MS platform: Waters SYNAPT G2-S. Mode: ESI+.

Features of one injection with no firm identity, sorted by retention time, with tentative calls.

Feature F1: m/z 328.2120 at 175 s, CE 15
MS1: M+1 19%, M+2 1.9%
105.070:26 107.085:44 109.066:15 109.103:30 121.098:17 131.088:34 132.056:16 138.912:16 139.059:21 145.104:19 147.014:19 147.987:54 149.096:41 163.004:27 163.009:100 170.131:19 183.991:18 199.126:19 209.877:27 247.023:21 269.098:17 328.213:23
Best ion formula, uncertain: C17H30NO5+. This spectrum alone may not be enough to confirm it. Some main peaks are unassigned, so the spectrum may be mixed.

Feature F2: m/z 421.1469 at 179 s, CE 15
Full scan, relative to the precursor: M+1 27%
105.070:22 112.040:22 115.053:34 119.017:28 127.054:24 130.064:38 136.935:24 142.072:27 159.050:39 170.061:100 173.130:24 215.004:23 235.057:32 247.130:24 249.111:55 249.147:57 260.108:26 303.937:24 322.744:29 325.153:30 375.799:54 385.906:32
Fragments with one fitting formula: 127.054 C10H7+, 112.040 C5H6NO2+. No formula scored well. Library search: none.

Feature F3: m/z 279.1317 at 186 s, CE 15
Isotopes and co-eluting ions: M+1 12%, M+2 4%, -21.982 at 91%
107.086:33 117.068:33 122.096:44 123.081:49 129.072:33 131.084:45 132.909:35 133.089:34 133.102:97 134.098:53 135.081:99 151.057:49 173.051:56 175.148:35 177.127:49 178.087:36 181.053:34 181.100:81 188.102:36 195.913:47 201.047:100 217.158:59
Best ion formula, uncertain: C12H20N2NaO4+. Another ion of the same compound would help confirm this. Some main peaks are unassigned, so the spectrum may be mixed.
